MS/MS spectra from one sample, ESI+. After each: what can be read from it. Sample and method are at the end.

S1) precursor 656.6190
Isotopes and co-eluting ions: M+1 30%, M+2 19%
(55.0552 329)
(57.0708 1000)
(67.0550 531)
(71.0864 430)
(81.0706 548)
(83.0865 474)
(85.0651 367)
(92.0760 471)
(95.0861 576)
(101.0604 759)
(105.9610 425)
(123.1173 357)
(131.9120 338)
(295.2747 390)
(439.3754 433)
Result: Tentative composition C40H82NO5+. Elutes at 701 s. CE 30.
Peaks:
- m/z 55.0552 C4H7+
- m/z 57.0708 C4H9+
- m/z 67.0550 C5H7+
- m/z 71.0864 C5H11+
- m/z 81.0706 C6H9+
- m/z 83.0865 C6H11+
- m/z 85.0651 C5H9O+
- m/z 95.0861 C7H11+
- m/z 101.0604 C5H9O2+
- m/z 123.1173 C9H15+

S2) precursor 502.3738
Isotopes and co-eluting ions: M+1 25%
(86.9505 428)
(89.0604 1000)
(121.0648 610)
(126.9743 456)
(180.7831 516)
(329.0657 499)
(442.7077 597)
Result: Tentative composition C27H52NO7+. Much of the strong signal is not assigned to this ion. Elutes at 701 s. CE 30.

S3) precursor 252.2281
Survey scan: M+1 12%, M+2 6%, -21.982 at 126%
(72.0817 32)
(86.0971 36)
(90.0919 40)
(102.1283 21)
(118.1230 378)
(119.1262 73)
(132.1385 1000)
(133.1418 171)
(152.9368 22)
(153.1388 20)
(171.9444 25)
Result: Small ions: 132.1385 C7H18NO+, 118.1230 C6H16NO+. No formula scored well. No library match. Elutes at 703 s. CE 30.

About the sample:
Species: Homo sapiens
Mass spectrometer: Thermo Q Exactive Orbitrap
Material: cultured cells
Strain: mobilized peripheral blood CD34+ cells
This injection: group: mPB-CD34+; chromatography: Reversed phase; ACQUITY UPLC HSS T3 (150 x 2.1mm,1.8um)
Project: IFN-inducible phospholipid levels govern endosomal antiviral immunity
